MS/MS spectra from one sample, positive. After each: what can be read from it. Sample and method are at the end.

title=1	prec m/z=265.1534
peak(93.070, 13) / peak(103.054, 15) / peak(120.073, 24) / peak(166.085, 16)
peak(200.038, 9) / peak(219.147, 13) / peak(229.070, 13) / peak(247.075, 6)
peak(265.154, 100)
Composition C14H21N2O3+; not identified further. This scan alone may not settle the call. tR 119 s.

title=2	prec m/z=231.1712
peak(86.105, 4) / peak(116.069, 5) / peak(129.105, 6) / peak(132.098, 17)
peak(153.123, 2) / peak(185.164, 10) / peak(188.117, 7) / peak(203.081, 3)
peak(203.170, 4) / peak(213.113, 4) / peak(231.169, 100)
Composition C11H23N2O3+; not identified further. This scan alone may not settle the call. tR 100 s.

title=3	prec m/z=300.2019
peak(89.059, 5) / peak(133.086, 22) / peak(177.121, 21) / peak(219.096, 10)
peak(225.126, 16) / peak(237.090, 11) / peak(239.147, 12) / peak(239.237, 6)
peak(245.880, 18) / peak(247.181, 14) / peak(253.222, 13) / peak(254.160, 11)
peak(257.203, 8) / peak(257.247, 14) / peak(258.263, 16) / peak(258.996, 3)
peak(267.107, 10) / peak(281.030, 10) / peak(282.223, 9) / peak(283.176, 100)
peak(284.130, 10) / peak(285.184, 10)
Best ion formula, uncertain: C12H30NO7+. This ion alone may not settle the call. tR 121 s.

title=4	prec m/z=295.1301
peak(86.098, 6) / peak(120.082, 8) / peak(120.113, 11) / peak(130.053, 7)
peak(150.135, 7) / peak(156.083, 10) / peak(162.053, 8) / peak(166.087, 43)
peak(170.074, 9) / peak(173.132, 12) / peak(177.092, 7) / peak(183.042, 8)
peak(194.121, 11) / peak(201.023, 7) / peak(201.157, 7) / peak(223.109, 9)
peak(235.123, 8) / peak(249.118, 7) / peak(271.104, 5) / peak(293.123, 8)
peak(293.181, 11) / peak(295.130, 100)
[M+H]+ of C14H18N2O5; best candidate, uncertain: Glutamylphenylalanine, NC(CCC(=O)NC(Cc1ccccc1)C(=O)O)C(=O)O. This scan alone may not settle the call. tR 111 s.
Possible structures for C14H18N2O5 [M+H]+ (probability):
- Glutamylphenylalanine, NC(CCC(=O)NC(Cc1ccccc1)C(=O)O)C(=O)O (67%)
- not listed (33%)
Peaks:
- 223.109 = C11H15N2O3+ (C3H4O2 lost)
- 177.092 = C11H13O2+
- 173.132 = C13H17+
- 166.087 = C9H12NO2+
- 120.082 = C8H10N+
- 86.098 = C5H12N+

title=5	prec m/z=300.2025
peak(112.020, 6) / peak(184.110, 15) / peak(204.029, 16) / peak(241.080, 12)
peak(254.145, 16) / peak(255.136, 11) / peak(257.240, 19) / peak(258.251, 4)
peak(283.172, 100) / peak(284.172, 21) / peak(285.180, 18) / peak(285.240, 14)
Best ion formula, uncertain: C12H30NO7+. This scan alone may not settle the call. tR 120 s.

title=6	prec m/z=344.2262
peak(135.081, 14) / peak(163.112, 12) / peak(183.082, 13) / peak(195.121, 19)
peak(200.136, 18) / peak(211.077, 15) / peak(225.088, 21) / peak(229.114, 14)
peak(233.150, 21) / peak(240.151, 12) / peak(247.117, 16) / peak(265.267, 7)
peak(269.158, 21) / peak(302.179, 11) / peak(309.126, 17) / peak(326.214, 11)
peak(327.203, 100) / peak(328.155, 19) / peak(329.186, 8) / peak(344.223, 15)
Composition C14H34NO8+; not identified further. This scan alone may not settle the call. tR 117 s.

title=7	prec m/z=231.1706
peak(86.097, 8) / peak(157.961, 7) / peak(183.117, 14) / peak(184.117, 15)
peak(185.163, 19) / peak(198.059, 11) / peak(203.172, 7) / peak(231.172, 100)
Composition C11H23N2O3+; not identified further. This scan alone may not settle the call. tR 92 s.

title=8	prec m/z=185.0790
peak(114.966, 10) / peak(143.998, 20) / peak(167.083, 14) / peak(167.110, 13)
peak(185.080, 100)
Best ion formula, uncertain: C9H13O4+. This scan alone may not settle the call. tR 92 s.

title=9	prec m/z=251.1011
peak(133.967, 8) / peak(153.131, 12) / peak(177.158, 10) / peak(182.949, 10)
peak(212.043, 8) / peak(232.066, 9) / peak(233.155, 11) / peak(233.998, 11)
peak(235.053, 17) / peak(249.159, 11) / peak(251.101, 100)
Best ion formula, uncertain: C10H16N2NaO4+. This scan alone may not settle the call. tR 93 s.

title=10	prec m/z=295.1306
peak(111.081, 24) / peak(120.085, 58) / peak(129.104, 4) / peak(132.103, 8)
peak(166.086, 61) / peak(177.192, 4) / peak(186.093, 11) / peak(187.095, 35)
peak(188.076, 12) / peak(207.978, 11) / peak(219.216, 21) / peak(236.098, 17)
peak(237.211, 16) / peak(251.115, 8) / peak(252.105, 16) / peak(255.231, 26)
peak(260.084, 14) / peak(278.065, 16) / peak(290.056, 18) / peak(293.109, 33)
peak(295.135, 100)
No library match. Formula: undetermined. By mass alone: 132.103 C6H14NO2+, 111.081 C7H11O+. tR 108 s.

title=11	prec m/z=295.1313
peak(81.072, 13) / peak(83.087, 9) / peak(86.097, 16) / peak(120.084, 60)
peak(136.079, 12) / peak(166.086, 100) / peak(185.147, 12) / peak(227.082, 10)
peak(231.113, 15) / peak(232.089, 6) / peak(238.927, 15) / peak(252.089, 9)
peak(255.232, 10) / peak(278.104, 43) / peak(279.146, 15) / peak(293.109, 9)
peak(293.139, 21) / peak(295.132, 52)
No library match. Formula candidates: C11H23N2O5S+ (52% of fragment height). Under C11H23N2O5S+: main product ions: 278.104 C11H20NO5S+, 252.089 C9H18NO5S+, 166.086 C9H12NO2+, 136.079 C5H14NOS+, 120.084 C5H14NS+, 86.097 C5H12N+. Precursor loses NH3 to 278.104. tR 109 s.

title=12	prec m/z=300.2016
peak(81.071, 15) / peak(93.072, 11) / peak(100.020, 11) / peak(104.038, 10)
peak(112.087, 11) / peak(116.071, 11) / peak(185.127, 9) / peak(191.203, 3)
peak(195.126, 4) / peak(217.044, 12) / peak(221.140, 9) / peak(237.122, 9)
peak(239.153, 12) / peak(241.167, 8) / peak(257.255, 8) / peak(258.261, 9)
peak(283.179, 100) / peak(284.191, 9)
Composition C12H30NO7+; not identified further. This scan alone may not settle the call. tR 118 s.

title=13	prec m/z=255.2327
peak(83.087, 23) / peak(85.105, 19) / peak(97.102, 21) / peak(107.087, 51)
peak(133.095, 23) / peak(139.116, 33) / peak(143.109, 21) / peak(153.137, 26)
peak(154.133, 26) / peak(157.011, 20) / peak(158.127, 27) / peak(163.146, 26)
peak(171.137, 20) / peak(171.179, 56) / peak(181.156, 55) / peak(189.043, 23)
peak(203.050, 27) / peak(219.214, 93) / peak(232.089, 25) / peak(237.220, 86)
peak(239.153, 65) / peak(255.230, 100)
Best ion formula, uncertain: C16H31O2+. Much of the strong signal is not assigned to this ion. tR 92 s.

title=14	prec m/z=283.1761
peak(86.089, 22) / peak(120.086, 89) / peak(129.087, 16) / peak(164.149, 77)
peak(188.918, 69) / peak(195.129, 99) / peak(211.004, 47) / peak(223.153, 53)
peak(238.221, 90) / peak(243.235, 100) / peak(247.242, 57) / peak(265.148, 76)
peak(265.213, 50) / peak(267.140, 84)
Composition C12H27O7+; not identified further. This scan alone may not settle the call. Much of the strong signal is not assigned to this ion. tR 114 s.

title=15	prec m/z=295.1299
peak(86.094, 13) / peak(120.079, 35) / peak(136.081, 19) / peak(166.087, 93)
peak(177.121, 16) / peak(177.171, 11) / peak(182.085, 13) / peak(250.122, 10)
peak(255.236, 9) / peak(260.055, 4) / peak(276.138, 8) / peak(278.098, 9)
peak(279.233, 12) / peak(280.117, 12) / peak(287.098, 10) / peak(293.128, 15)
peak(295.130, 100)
[M+H]+ of C14H18N2O5; best candidate, uncertain: Glutamylphenylalanine, NC(CCC(=O)NC(Cc1ccccc1)C(=O)O)C(=O)O. tR 112 s.

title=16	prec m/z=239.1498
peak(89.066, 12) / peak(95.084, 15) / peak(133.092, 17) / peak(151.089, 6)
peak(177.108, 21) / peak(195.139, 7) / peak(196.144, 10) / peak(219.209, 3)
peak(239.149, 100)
Best ion formula, uncertain: C10H23O6+. This scan alone may not settle the call. tR 109 s.

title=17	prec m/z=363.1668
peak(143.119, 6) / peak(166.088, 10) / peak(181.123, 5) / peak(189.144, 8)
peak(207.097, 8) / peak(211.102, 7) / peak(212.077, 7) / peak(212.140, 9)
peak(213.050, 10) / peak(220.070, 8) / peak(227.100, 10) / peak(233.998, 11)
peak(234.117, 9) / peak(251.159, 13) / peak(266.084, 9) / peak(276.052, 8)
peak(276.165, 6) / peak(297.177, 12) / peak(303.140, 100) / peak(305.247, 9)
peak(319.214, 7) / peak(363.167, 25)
Best ion formula, uncertain: C22H23N2O3+. This scan alone may not settle the call. tR 115 s.
Peaks:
- 363.167 = precursor
- 303.140 = C21H19O2+ (CH4N2O lost)
- 181.123 = C11H17O2+
- 143.119 = C7H15N2O+

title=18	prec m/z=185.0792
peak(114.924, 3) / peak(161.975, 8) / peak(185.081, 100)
Best ion formula, uncertain: C9H13O4+. This scan alone may not settle the call. tR 109 s.

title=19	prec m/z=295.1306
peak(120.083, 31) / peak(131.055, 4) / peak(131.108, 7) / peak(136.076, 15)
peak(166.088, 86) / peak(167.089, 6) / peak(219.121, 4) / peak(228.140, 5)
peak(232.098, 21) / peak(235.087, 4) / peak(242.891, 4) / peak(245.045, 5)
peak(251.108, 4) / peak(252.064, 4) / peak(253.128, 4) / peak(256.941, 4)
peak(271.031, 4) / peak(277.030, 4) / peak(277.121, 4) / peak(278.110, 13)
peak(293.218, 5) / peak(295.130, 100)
Best ion formula, uncertain: C14H19N2O5+. tR 115 s.

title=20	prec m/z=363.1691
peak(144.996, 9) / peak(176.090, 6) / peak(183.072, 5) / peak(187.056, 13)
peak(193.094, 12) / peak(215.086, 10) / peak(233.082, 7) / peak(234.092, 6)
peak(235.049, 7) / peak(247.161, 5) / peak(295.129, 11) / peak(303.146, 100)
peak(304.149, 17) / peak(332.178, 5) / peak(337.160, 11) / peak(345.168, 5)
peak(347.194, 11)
Best ion formula, uncertain: C22H23N2O3+. This scan alone may not settle the call. Much of the strong signal is not assigned to this ion. tR 116 s.

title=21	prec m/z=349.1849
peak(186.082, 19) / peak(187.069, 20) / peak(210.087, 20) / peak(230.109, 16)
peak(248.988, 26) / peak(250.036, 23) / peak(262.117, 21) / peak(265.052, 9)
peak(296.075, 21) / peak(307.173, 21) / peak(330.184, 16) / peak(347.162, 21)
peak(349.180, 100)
Best ion formula, uncertain: C18H23F2N4O+. This scan alone may not settle the call. tR 108 s.

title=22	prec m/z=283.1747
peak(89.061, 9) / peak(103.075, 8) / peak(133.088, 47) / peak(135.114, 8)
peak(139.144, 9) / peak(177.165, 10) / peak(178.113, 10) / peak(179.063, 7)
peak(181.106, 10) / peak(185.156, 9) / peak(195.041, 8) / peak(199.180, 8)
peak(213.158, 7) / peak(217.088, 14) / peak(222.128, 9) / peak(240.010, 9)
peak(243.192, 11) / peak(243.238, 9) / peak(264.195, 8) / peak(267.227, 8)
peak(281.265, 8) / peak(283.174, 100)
Composition C12H27O7+; not identified further. This scan alone may not settle the call. tR 122 s.

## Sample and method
Sample origin: Homo sapiens
MS platform: maXis
Study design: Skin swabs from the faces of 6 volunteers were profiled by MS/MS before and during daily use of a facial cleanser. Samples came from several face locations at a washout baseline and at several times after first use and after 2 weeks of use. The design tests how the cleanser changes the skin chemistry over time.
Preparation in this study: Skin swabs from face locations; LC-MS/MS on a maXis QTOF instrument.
Material: facial skin swab
Time: day 14, 4 hours after use
Treatment: Colgate facial cleanser
Dataset: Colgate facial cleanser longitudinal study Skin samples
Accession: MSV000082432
